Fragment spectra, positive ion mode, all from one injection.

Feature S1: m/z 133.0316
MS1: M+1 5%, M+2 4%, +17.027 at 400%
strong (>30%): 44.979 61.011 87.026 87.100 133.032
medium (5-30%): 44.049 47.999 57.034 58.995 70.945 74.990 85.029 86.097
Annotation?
Losses from the precursor: CH2O2 to 87.026, CH4S to 85.029. By mass alone: 85.029 C4H5O2+, 57.034 C3H5O+. No confident formula. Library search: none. RT = 1059 s CE 50.

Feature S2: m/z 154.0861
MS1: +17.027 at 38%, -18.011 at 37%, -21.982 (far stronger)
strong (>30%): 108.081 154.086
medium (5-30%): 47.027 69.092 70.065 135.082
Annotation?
Likely formula C8H11NO2 ([M+H]+, ion C8H12NO2+). RT = 1059 s CE 50.
Annotated peaks: 70.065 = C4H8N+ (loss of C4H4O2); 108.081 = C7H10N+ (loss of CH2O2); 154.086 = precursor

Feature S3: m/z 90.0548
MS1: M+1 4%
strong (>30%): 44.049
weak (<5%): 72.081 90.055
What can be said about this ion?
Likely formula C3H7NO2 ([M+H]+, ion C3H8NO2+). RT = 1059 s CE 50.
Possible structures for C3H7NO2 [M+H]+ (probability): Alanine, CC(N)C(=O)O, p=34%; beta-Alanine, NCCC(=O)O, p=4%; Sarcosine, CNCC(=O)O, p=4%; none of these, p=58%
Annotated peaks: 44.049 = C2H6N+ (loss of CH2O2); 90.055 = precursor

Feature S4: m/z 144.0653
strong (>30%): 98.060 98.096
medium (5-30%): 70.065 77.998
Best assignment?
Ion formula C6H10NO3+; adduct and structure open. Much of the strong signal is not assigned to this ion. The spectrum may be mixed. RT = 1060 s CE 50.

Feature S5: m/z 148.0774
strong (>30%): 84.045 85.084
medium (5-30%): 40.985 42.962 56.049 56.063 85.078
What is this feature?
By mass alone: 56.049 C3H6N+. No confident formula. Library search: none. The spectrum may be mixed. RT = 1060 s CE 50.

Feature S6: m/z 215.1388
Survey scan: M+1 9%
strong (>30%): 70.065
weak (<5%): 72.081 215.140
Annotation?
Likely H-Pro-Val-OH, CC(C)C(NC(=O)C1CCCN1)C(=O)O or a close isomer (C10H18N2O3, [M+H]+). Likely class: Carboxylic acids and derivatives. RT = 1060 s CE 50.
Possible structures for C10H18N2O3 [M+H]+ (probability): H-Pro-Val-OH, CC(C)C(NC(=O)C1CCCN1)C(=O)O, p=78%; none of these, p=22%
Annotated peaks: 70.065 = C4H8N+; 215.140 = precursor

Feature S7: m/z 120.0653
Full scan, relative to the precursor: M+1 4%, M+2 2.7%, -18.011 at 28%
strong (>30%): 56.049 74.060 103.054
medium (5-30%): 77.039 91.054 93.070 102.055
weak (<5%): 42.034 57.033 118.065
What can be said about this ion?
Ion formula C4H10NO3+; adduct and structure open. RT = 1060 s CE 50.

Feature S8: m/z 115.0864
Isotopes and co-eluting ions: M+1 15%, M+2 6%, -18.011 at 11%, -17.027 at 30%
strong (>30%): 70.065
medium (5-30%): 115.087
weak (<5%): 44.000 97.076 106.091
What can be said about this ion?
Ion formula C5H11N2O+; adduct and structure open. Likely class: Carboxylic acids and derivatives. RT = 1060 s CE 50.
Possible structures (probability): Ornithine, NCCCC(N)C(=O)O as [M+H-H2O]+, p=30%; prolinamide, NC(=O)C1CCCN1 as [M+H]+, p=6%; 3-aminopiperidin-2-one, NC1CCCNC1=O as [M+H]+, p=4%; none of these, p=60%
Annotated peaks: 70.065 = C4H8N+ (loss of CH3NO); 115.087 = precursor

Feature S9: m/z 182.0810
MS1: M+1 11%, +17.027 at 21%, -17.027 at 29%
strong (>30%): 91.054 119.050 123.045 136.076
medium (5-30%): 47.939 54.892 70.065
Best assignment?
[M+H]+ of C9H11NO3, probably Tyrosine, NC(Cc1ccc(O)cc1)C(=O)O. Likely class: Carboxylic acids and derivatives. RT = 1061 s CE 50.
Possible structures for C9H11NO3 [M+H]+ (probability): Tyrosine, NC(Cc1ccc(O)cc1)C(=O)O, p=89%; none of these, p=11%
Annotated peaks: 70.065 = C4H8N+; 91.054 = C7H7+ benzyl/tropylium; 119.050 = C8H7O+ (loss of CH5NO2); 123.045 = C7H7O2+ (loss of C2H5NO); 136.076 = C8H10NO+ tyrosine immonium

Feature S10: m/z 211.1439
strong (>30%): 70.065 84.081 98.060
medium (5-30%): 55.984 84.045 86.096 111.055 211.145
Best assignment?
Likely formula C11H18N2O2 ([M+H]+, ion C11H19N2O2+). The spectrum may be mixed. RT = 1061 s CE 50.
Annotated peaks: 70.065 = C4H8N+; 84.045 = C4H6NO+; 84.081 = C5H10N+; 86.096 = C5H12N+; 98.060 = C5H8NO+; 111.055 = C5H7N2O+; 211.145 = precursor

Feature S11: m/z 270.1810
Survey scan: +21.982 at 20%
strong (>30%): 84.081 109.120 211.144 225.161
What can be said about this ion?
Ion formula probably C13H24N3O3+. RT = 1061 s CE 50.
Annotated peaks: 84.081 = C5H10N+; 211.144 = C11H19N2O2+ (loss of C2H5NO)

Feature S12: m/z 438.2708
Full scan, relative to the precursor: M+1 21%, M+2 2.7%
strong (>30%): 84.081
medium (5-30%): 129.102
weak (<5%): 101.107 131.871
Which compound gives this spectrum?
[M+H]+ of C21H35N5O5; a weak lead is Lys-Lys-Tyr, NCCCCC(N)C(=O)NC(CCCCN)C(=O)NC(Cc1ccc(O)cc1)C(=O)O or something close to it. RT = 1061 s CE 50.
Possible structures for C21H35N5O5 [M+H]+ (probability): Lysyl-tyrosyl-lysine acetate, NCCCCC(N)C(=O)NC(Cc1ccc(O)cc1)C(=O)NC(CCCCN)C(=O)O, p=28%; Lys-Lys-Tyr, NCCCCC(N)C(=O)NC(CCCCN)C(=O)NC(Cc1ccc(O)cc1)C(=O)O, p=24%; none of these, p=48%
Annotated peaks: 84.081 = C5H10N+; 101.107 = C5H13N2+; 129.102 = C6H13N2O+

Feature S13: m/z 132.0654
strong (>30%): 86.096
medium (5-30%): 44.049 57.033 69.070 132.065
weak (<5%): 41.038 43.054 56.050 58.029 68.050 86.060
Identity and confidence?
Ion formula C5H10NO3+; adduct and structure open. Much of the strong signal is not assigned to this ion. The spectrum may be mixed. RT = 1061 s CE 50.

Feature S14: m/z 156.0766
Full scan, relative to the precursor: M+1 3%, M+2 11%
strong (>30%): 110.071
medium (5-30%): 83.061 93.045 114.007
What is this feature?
[M+H]+ of C6H9N3O2, probably histidine, NC(Cc1c[nH]cn1)C(=O)O. Likely class: Carboxylic acids and derivatives. RT = 1061 s CE 50.
Possible structures for C6H9N3O2 [M+H]+ (probability): histidine, NC(Cc1c[nH]cn1)C(=O)O, p=78%; none of these, p=22%
Annotated peaks: 83.061 = C4H7N2+ from *Cc1c[nH]cn1; 93.045 = C5H5N2+ (loss of CH5NO2); 110.071 = C5H8N3+ histidine immonium

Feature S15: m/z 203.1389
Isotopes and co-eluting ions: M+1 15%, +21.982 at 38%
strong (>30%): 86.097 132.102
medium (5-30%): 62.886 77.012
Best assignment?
Likely formula C9H18N2O3 ([M+H]+, ion C9H19N2O3+). Likely class: Carboxylic acids and derivatives. RT = 1061 s CE 50.
Possible structures for C9H18N2O3 [M+H]+ (probability): Ala-Ile, CCC(C)C(NC(=O)C(C)N)C(=O)O, p=30%; Ala-Leu, CC(C)CC(NC(=O)C(C)N)C(=O)O, p=9%; none of these, p=61%
Annotated peaks: 86.097 = C5H12N+; 132.102 = C6H14NO2+ (loss of C3H5NO)

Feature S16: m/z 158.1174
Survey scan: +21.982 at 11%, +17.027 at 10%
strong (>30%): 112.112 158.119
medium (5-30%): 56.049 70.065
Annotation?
Likely formula C8H15NO2 ([M+H]+, ion C8H16NO2+). Likely class: Carboxylic acids and derivatives. RT = 1062 s CE 50.
Annotated peaks: 56.049 = C3H6N+; 70.065 = C4H8N+ (loss of C4H8O2); 112.112 = C7H14N+ (loss of CH2O2); 158.119 = precursor

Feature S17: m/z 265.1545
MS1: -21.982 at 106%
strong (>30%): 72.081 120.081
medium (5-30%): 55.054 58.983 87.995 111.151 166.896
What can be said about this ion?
Likely Phenylalanylvaline, CC(C)C(NC(=O)C(N)Cc1ccccc1)C(=O)O or a close isomer (C14H20N2O3, [M+H]+). Likely class: Carboxylic acids and derivatives. RT = 1062 s CE 50.
Possible structures for C14H20N2O3 [M+H]+ (probability): Phenylalanylvaline, CC(C)C(NC(=O)C(N)Cc1ccccc1)C(=O)O, p=74%; none of these, p=26%
Annotated peaks: 55.054 = C4H7+; 72.081 = C4H10N+; 120.081 = C8H10N+

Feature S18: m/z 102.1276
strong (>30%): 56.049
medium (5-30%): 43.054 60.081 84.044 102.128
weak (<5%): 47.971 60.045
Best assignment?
Ion formula C6H16N+; adduct and structure open. The spectrum may be mixed. RT = 1062 s CE 50.

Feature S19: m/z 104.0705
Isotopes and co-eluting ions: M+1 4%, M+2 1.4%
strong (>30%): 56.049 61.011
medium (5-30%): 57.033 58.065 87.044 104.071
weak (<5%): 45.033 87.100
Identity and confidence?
Likely formula C4H9NO2 ([M+H]+, ion C4H10NO2+). RT = 1062 s CE 50.
Possible structures for C4H9NO2 [M+H]+ (probability): (3-aminooxetan-3-yl)methanol, NC1(CO)COC1, p=11%; none of these, p=89%
Annotated peaks: 45.033 = C2H5O+ (loss of C2H5NO); 56.049 = C3H6N+ (loss of CH4O2); 57.033 = C3H5O+ (loss of CH5NO); 58.065 = C3H8N+ (loss of CH2O2); 87.044 = C4H7O2+ (loss of NH3); 104.071 = precursor

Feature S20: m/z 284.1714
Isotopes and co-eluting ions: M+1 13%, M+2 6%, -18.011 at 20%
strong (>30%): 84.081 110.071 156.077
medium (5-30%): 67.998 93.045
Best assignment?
Likely lysylhistidine, NCCCCC(N)C(=O)NC(Cc1cnc[nH]1)C(=O)O or a close isomer (C12H21N5O3, [M+H]+). Likely class: Carboxylic acids and derivatives. RT = 1062 s CE 50.
Possible structures for C12H21N5O3 [M+H]+ (probability): lysylhistidine, NCCCCC(N)C(=O)NC(Cc1cnc[nH]1)C(=O)O, p=72%; none of these, p=28%
Annotated peaks: 84.081 = C5H10N+; 93.045 = C5H5N2+; 110.071 = C5H8N3+; 156.077 = C6H10N3O2+

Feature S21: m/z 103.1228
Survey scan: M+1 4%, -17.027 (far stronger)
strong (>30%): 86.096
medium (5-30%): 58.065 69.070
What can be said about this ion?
[M+H]+ of C5H14N2, probably Cadaverine, NCCCCCN. Likely class: Organonitrogen compounds. RT = 1062 s CE 50.
Possible structures for C5H14N2 [M+H]+ (probability): Cadaverine, NCCCCCN, p=75%; none of these, p=25%
Annotated peaks: 58.065 = C3H8N+ (loss of C2H7N); 86.096 = C5H12N+ (loss of NH3)

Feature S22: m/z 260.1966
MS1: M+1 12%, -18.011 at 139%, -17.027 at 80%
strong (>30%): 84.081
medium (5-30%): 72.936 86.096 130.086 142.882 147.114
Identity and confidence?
[M+H]+ of C12H25N3O3; a weak lead is H-Lys-Leu-OH, CC(C)CC(NC(=O)C(N)CCCCN)C(=O)O or something close to it. Likely class: Carboxylic acids and derivatives. RT = 1062 s CE 50.
Possible structures for C12H25N3O3 [M+H]+ (probability): H-Lys-Leu-OH, CC(C)CC(NC(=O)C(N)CCCCN)C(=O)O, p=55%; Lysyl-Isoleucine, CCC(C)C(NC(=O)C(N)CCCCN)C(=O)O, p=4%; none of these, p=41%
Annotated peaks: 84.081 = C5H10N+; 86.096 = C5H12N+; 130.086 = C6H12NO2+; 147.114 = C6H15N2O2+

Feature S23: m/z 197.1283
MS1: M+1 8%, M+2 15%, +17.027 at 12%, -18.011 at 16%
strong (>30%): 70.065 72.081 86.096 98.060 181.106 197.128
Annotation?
Likely formula C10H16N2O2 ([M+H]+, ion C10H17N2O2+). RT = 1062 s CE 50.
Possible structures for C10H16N2O2 [M+H]+ (probability): Akodionine, CC(C)C1NC(=O)N2C(=O)CCCC12, p=12%; 2-(pyrrolidine-1-carbonyl)pyrrolidine-1-carbaldehyde, O=CN1CCCC1C(=O)N1CCCC1, p=4%; none of these, p=84%
Annotated peaks: 70.065 = C4H8N+; 72.081 = C4H10N+; 86.096 = C5H12N+; 98.060 = C5H8NO+ (loss of C5H9NO); 197.128 = precursor

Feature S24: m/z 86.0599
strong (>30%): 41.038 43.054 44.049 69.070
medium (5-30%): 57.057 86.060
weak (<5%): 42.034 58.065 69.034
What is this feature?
Likely formula C4H7NO ([M+H]+, ion C4H8NO+). The spectrum may be mixed. RT = 1063 s CE 50.
Possible structures for C4H7NO [M+H]+ (probability): pyrrolidin-3-one, O=C1CCNC1, p=10%; 2-methylazetidin-3-one, CC1NCC1=O, p=3%; none of these, p=87%
Annotated peaks: 41.038 = C3H5+ (loss of CH3NO); 42.034 = C2H4N+ (loss of C2H4O); 43.054 = C3H7+ (loss of HNCO); 44.049 = C2H6N+ (loss of C2H2O); 58.065 = C3H8N+ (loss of CO); 86.060 = precursor

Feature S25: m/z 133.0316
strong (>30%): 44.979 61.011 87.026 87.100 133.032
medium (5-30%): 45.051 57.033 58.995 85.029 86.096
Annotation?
Likely formula C5H8O2S ([M+H]+, ion C5H9O2S+). The spectrum may be mixed. RT = 1063 s CE 50.
Possible structures for C5H8O2S [M+H]+ (probability): 3-methylsulfanyloxolan-2-one, CSC1CCOC1=O, p=19%; none of these, p=81%
Annotated peaks: 44.979 = CHS+ (loss of C4H8O2); 57.033 = C3H5O+ (loss of C2H4OS); 58.995 = C2H3S+ (loss of C3H6O2); 61.011 = C2H5S+ (loss of C3H4O2); 85.029 = C4H5O2+ (loss of CH4S); 87.026 = C4H7S+ (loss of CH2O2); 133.032 = precursor

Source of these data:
MS platform: Thermo Orbitrap Exploris 240
Run type: pooled QC
Sample metadata: material: Bacterial cells
Project: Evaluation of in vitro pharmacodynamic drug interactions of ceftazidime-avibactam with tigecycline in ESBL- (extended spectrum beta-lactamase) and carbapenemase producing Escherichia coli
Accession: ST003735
